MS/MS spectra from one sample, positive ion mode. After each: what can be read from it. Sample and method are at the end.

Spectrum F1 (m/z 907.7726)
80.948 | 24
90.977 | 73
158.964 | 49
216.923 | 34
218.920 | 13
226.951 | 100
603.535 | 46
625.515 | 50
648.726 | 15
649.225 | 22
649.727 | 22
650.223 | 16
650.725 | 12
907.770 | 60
Composition C57H104NaO6+; not identified further. Some main peaks are unassigned, so the spectrum may be mixed. RT = 79.6 min

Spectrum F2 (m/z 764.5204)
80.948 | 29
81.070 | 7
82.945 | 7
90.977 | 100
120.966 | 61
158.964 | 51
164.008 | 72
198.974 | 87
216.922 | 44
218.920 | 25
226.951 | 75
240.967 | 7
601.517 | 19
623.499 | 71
Composition C41H76NNaO8P+; not identified further. Some main peaks are unassigned, so the spectrum may be mixed. RT = 79.8 min

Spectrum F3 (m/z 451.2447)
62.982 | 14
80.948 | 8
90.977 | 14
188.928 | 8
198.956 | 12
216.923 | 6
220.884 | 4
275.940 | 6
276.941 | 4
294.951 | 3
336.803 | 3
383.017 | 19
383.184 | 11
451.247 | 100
Precursor loses C5H8 to 383.184. RT = 79.0 min

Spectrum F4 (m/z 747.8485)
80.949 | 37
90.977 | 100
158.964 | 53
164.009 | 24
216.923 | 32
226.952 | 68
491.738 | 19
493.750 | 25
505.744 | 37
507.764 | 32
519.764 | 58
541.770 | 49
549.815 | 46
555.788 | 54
No confident match or formula. RT = 79.2 min

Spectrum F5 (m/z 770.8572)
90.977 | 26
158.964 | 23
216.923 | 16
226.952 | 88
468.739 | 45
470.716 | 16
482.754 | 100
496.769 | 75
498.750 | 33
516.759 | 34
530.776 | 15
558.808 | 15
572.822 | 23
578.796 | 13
Not annotated. RT = 79.0 min

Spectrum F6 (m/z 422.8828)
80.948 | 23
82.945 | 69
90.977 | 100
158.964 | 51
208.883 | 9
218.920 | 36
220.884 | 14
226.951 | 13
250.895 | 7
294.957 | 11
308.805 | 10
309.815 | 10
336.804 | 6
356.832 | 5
Likely inorganic or metal-containing ion. RT = 79.7 min

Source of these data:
Species: Bathymodiolus brooksi
Mass spectrometer: Q Exactive
Preparation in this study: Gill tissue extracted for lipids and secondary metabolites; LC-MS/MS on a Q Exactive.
Material: gill tissue
Title: Bathymodiolus comp
